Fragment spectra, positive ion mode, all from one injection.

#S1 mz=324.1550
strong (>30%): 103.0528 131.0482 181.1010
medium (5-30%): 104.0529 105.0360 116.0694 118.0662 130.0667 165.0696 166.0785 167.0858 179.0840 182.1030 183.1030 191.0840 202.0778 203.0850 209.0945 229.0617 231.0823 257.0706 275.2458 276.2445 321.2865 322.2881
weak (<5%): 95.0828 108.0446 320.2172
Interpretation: Fragments with one fitting formula: 116.0694 C5H10NO2+. Ranked ion formulas (unconfirmed): C20H22NO3+ 0.32. tR 568 s.

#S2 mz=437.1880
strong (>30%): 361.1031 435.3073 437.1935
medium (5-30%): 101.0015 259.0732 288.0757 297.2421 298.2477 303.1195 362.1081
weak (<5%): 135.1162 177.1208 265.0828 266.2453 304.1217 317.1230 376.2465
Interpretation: The ion is C24H30NaO6+. This scan alone may not settle the call. Some main peaks are unassigned, so the spectrum may be mixed. tR 568 s.

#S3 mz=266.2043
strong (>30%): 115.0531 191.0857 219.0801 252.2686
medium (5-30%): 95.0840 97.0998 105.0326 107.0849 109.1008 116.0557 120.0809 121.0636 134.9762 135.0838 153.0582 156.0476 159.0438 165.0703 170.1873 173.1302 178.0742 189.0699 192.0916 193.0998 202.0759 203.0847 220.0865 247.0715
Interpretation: Fragments with one fitting formula: 170.1873 C11H24N+. tR 565 s.

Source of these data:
Species: Photorhabdus or Xenorhabdus
Instrument: impact
Preparation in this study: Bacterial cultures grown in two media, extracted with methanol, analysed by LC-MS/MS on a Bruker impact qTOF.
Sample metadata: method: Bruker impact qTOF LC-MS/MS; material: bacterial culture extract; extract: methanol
Dataset: PhotoXeno Thai screen
Tags: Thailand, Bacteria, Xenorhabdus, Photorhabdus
